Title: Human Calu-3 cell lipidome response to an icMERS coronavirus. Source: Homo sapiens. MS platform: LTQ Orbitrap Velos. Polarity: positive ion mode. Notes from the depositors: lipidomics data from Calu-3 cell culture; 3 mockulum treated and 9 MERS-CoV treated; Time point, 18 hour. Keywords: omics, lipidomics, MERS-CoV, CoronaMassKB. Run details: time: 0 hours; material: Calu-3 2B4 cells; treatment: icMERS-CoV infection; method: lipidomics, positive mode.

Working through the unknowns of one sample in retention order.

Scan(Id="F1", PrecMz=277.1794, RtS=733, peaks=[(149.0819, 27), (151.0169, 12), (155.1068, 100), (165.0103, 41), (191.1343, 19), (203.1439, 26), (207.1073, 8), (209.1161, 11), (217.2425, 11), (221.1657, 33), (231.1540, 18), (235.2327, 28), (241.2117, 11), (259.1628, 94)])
Ion formula probably C17H25O3+. Some main peaks are unassigned, so the spectrum may be mixed.

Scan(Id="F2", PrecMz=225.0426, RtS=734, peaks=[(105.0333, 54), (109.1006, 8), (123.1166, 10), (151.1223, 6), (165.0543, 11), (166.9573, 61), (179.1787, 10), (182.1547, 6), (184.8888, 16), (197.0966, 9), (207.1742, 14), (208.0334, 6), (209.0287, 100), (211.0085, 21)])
Unassigned.

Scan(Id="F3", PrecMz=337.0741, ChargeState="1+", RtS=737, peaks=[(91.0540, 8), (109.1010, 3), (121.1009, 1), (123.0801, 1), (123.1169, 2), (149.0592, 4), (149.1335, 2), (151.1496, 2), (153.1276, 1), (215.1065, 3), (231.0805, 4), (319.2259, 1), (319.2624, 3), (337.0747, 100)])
Fragments with one fitting formula: 123.1169 C9H15+, 121.1009 C9H13+, 109.1010 C8H13+, 91.0540 C7H7+. Possible markers: 91.0540 (benzyl or tropylium).

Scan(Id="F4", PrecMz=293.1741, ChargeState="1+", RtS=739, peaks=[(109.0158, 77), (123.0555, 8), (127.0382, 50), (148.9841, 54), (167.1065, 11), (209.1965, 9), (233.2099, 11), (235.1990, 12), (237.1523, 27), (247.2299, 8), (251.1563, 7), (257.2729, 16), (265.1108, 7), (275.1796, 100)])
Composition C17H25O4+; not identified further. This scan alone may not settle the call. Some main peaks are unassigned, so the spectrum may be mixed.

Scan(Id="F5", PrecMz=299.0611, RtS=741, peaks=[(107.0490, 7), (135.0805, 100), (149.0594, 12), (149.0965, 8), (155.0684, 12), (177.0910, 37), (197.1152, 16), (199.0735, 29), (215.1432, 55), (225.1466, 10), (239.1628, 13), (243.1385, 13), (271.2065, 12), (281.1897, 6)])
No annotation.

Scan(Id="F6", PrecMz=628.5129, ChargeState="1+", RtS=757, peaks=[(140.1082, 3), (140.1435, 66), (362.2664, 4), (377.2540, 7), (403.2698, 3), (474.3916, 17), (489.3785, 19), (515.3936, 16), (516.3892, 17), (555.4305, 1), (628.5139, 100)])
Candidate ion formulas, none certain: C36H70NO7+ (score 0.78, explains 78%). Assuming C36H70NO7+: fragment formulas: 516.3892 C28H54NO7+, 515.3936 C29H55O7+, 489.3785 C27H53O7+, 403.2698 C21H39O7+, 377.2540 C19H37O7+, 140.1435 C9H18N+.

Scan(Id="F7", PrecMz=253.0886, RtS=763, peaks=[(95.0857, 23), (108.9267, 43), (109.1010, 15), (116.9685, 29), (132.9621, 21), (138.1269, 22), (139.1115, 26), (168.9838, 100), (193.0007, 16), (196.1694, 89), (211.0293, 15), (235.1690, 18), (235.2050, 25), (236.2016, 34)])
Fragments with one fitting formula: 109.1010 C8H13+, 95.0857 C7H11+.

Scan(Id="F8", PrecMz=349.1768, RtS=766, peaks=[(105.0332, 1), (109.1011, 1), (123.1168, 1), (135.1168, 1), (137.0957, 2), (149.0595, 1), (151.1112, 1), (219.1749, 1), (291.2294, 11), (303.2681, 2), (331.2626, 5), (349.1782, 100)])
Fragments with one fitting formula: 123.1168 C9H15+, 109.1011 C8H13+.

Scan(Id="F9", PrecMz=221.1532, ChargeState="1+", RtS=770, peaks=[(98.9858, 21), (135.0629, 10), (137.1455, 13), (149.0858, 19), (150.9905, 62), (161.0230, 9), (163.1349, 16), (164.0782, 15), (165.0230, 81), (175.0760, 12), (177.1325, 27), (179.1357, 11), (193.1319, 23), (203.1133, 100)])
Composition C14H21O2+; not identified further. This scan alone may not settle the call. Some main peaks are unassigned, so the spectrum may be mixed.

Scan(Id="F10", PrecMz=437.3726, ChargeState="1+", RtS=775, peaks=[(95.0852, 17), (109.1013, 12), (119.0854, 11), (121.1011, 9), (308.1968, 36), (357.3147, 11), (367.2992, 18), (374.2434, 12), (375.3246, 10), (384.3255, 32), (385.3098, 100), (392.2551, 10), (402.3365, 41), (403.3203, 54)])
Neutral losses: H2O + NH3 to 402.3365. Fragments with one fitting formula: 121.1011 C9H13+, 119.0854 C9H11+, 109.1013 C8H13+, 95.0852 C7H11+.

Scan(Id="F11", PrecMz=269.2469, ChargeState="1+", RtS=782, peaks=[(91.0539, 43, "C7H7+ (loss of C10H26O2)"), (109.1011, 95, "C8H13+ (loss of C9H20O2)"), (119.0855, 38, "C9H11+ (loss of C8H22O2)"), (123.1168, 92, "C9H15+ (loss of C8H18O2)"), (127.1116, 40, "C8H15O+ (loss of C9H18O)"), (128.9533, 60), (137.1326, 54, "C10H17+ (loss of C7H16O2)"), (147.0805, 100), (149.0597, 47), (149.1324, 39), (163.1483, 38), (191.1067, 46), (191.1794, 51, "C14H23+ (loss of C3H10O2)"), (269.2456, 54, "C17H33O2+ precursor")])
Likely formula C17H32O2 ([M+H]+, ion C17H33O2+).

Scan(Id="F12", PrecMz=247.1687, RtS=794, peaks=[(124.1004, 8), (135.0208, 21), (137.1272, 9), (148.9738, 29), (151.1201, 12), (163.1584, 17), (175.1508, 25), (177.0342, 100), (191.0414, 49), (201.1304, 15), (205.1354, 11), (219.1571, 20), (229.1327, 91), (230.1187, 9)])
Composition C16H23O2+; not identified further. This scan alone may not settle the call. Some main peaks are unassigned, so the spectrum may be mixed.

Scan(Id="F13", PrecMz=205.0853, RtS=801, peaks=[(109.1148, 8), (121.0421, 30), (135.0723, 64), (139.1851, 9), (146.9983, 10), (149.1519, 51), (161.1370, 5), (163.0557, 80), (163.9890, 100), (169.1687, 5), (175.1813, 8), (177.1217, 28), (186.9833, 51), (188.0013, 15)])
Composition C12H13O3+; not identified further. This scan alone may not settle the call. Some main peaks are unassigned, so the spectrum may be mixed.

Scan(Id="F14", PrecMz=279.1586, ChargeState="1+", RtS=807, peaks=[(95.0853, 11, "C7H11+ (loss of C9H12O4)"), (109.1010, 16, "C8H13+ (loss of C8H10O4)"), (121.1010, 12, "C9H13+ (loss of C7H10O4)"), (123.1169, 9, "C9H15+ (loss of C7H8O4)"), (133.1010, 6, "C10H13+ (loss of C6H10O4)"), (135.1172, 9, "C10H15+ (loss of C6H8O4)"), (137.0970, 6, "C9H13O+ (loss of C7H10O3)"), (137.1332, 8, "C10H17+ (loss of C6H6O4)"), (147.1170, 6, "C11H15+ (loss of C5H8O4)"), (149.0234, 100, "C8H5O3+ (loss of C8H18O)"), (151.1122, 5, "C10H15O+ (loss of C6H8O3)"), (151.1487, 5, "C11H19+ (loss of C5H4O4)"), (243.2102, 5), (261.2213, 19)])
Likely formula C16H22O4 ([M+H]+, ion C16H23O4+). Class: Benzene and substituted derivatives.
Possible structures for C16H22O4 [M+H]+ (probability): Dibutyl phthalate, CCCCOC(=O)c1ccccc1C(=O)OCCCC (0.20) | Diisobutyl phthalate, CC(C)COC(=O)c1ccccc1C(=O)OCC(C)C (0.11) | MEHP, CCCCC(CC)COC(=O)c1ccccc1C(=O)O (0.06) | Octyl hydrogen phthalate, CCCCCCCCOC(=O)c1ccccc1C(=O)O (0.04) | other (0.59)

Scan(Id="F15", PrecMz=235.1689, RtS=810, peaks=[(97.1011, 4, "C7H13+ (loss of C8H10O2)"), (123.0441, 4, "C7H7O2+ (loss of C8H16)"), (128.9536, 22), (137.0599, 6, "C8H9O2+ (loss of C7H14)"), (151.0756, 13, "C9H11O2+ (loss of C6H12)"), (156.9996, 5), (161.0962, 6, "C11H13O+ (loss of C4H10O)"), (165.0911, 16, "C10H13O2+ (loss of C5H10)"), (179.1068, 15, "C11H15O2+ (loss of C4H8)"), (193.0206, 16), (193.1225, 6, "C12H17O2+ (loss of C3H6)"), (207.1744, 5, "C14H23O+ (loss of CO)"), (217.1588, 7, "C15H21O+ (loss of H2O)"), (235.1691, 100, "C15H23O2+ precursor")])
Likely formula C15H22O2 ([M+H]+, ion C15H23O2+).

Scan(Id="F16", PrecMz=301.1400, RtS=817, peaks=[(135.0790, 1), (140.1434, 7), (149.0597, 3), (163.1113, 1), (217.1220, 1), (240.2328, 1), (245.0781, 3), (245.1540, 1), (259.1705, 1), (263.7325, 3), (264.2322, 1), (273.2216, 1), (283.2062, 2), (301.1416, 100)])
Ion formula probably C16H22NaO4+.

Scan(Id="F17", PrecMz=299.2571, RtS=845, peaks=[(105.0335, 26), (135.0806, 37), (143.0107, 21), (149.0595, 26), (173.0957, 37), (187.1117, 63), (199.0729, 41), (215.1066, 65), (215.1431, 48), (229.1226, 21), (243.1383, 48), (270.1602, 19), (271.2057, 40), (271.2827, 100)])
Composition C18H35O3+; not identified further. Another ion of the same compound would help confirm this.

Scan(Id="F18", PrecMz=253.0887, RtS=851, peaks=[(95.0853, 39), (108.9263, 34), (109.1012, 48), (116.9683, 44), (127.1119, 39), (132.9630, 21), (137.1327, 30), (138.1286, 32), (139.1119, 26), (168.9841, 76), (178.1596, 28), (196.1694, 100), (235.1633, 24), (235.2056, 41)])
Fragments with one fitting formula: 139.1119 C9H15O+, 127.1119 C8H15O+, 109.1012 C8H13+, 95.0853 C7H11+.

Scan(Id="F19", PrecMz=416.3368, RtS=854, peaks=[(103.0390, 2, "C4H7O3+"), (104.9521, 1), (123.9482, 1), (128.9538, 4), (144.1016, 3, "C7H14NO2+"), (145.0496, 13, "C6H9O4+"), (156.9686, 1), (167.1413, 1), (219.2105, 2, "C16H27+ (loss of C7H19NO5)"), (225.9831, 1), (237.2208, 3, "C16H29O+ (loss of C7H17NO4)"), (339.2529, 5, "C20H35O4+ (loss of C3H11NO)"), (357.2677, 1), (416.3370, 100, "C23H46NO5+ precursor")])
Probably CAR 16:0;O, C23H45NO5, as [M+H]+.

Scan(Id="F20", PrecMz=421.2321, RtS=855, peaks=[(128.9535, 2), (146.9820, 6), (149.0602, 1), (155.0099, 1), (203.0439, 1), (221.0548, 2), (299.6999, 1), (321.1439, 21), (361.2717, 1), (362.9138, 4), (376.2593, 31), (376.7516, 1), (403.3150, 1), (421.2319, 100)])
Ion formula probably C22H33N2O6+. This scan alone may not settle the call.

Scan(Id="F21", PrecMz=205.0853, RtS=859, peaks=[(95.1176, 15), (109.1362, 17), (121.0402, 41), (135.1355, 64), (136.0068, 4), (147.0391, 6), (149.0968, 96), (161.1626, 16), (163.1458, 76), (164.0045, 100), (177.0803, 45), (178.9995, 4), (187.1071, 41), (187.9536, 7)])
Composition C12H13O3+; not identified further. This scan alone may not settle the call. Some main peaks are unassigned, so the spectrum may be mixed.

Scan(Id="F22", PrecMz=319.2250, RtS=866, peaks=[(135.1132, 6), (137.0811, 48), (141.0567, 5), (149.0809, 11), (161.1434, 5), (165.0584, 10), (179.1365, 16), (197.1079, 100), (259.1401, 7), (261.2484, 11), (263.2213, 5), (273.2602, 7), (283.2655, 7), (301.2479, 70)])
Composition C20H31O3+; not identified further. This scan alone may not settle the call. Some main peaks are unassigned, so the spectrum may be mixed.

Scan(Id="F23", PrecMz=279.1585, ChargeState="1+", RtS=869, peaks=[(95.0855, 30, "C7H11+ (loss of C9H12O4)"), (109.1012, 33, "C8H13+ (loss of C8H10O4)"), (121.1011, 31, "C9H13+ (loss of C7H10O4)"), (123.1168, 27, "C9H15+ (loss of C7H8O4)"), (135.1176, 20, "C10H15+ (loss of C6H8O4)"), (137.0965, 20, "C9H13O+ (loss of C7H10O3)"), (137.1324, 18, "C10H17+ (loss of C6H6O4)"), (149.0234, 100, "C8H5O3+ (loss of C8H18O)"), (151.1487, 18, "C11H19+ (loss of C5H4O4)"), (161.1318, 15, "C12H17+ (loss of C4H6O4)"), (163.1489, 20, "C12H19+ (loss of C4H4O4)"), (221.1906, 19), (243.2107, 21), (261.2211, 52)])
Likely formula C16H22O4 ([M+H]+, ion C16H23O4+). Class: Benzene and substituted derivatives.
Possible structures for C16H22O4 [M+H]+ (probability): Dibutyl phthalate, CCCCOC(=O)c1ccccc1C(=O)OCCCC (0.20) | Diisobutyl phthalate, CC(C)COC(=O)c1ccccc1C(=O)OCC(C)C (0.11) | MEHP, CCCCC(CC)COC(=O)c1ccccc1C(=O)O (0.06) | Octyl hydrogen phthalate, CCCCCCCCOC(=O)c1ccccc1C(=O)O (0.04) | other (0.59)

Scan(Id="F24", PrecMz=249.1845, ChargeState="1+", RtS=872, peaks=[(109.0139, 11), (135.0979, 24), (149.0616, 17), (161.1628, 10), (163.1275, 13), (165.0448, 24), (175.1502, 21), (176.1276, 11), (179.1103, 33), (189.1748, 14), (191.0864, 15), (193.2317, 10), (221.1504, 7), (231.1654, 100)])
Composition C16H25O2+; not identified further. This scan alone may not settle the call. Some main peaks are unassigned, so the spectrum may be mixed.

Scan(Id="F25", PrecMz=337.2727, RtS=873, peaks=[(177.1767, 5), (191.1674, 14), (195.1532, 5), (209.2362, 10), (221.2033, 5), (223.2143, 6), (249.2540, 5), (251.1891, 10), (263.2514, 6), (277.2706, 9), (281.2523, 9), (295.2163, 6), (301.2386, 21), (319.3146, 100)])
Composition C21H37O3+; not identified further. This scan alone may not settle the call. Some main peaks are unassigned, so the spectrum may be mixed.

Scan(Id="F26", PrecMz=282.2787, ChargeState="1+", RtS=903, peaks=[(95.0854, 7, "C7H11+ (loss of C11H25NO)"), (97.1010, 11, "C7H13+ (loss of C11H23NO)"), (109.1011, 6, "C8H13+ (loss of C10H23NO)"), (111.1167, 8, "C8H15+ (loss of C10H21NO)"), (114.0913, 8, "C6H12NO+ (loss of C12H24)"), (121.1012, 6, "C9H13+ (loss of C9H23NO)"), (128.1070, 8, "C7H14NO+ (loss of C11H22)"), (135.1169, 9, "C10H15+ (loss of C8H21NO)"), (142.1227, 6, "C8H16NO+ (loss of C10H20)"), (149.1326, 8, "C11H17+ (loss of C7H19NO)"), (163.1484, 6), (247.2422, 29, "C18H31+ (loss of H2O + NH3)"), (265.2528, 24, "C18H33O+ (loss of NH3)"), (282.2793, 100, "C18H36NO+ precursor")])
Tentatively the lipid FA 18:1 amide (C18H35NO, [M+H]+).

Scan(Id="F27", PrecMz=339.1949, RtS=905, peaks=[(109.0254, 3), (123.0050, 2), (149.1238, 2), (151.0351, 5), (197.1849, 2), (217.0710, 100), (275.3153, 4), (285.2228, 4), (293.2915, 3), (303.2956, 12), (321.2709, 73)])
Composition C22H27O3+; not identified further. This scan alone may not settle the call. Some main peaks are unassigned, so the spectrum may be mixed.

Scan(Id="F28", PrecMz=305.2103, ChargeState="1+", RtS=914, peaks=[(107.0896, 2), (121.0281, 17, "C7H5O2+ (loss of C12H24O)"), (123.0448, 100, "C7H7O2+ (loss of C12H22O)"), (137.0826, 3), (147.1461, 6), (148.9809, 11), (151.0138, 7), (165.0349, 46), (179.0779, 3), (183.0669, 36), (259.2647, 2), (269.3062, 3), (287.1858, 19)])
Ion formula probably C19H29O3+.

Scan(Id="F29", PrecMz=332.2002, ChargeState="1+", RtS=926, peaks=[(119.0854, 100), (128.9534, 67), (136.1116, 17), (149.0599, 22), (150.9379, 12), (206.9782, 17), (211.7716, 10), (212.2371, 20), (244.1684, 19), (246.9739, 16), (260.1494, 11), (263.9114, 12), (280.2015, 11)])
Fragments with one fitting formula: 136.1116 C9H14N+, 119.0854 C9H11+.
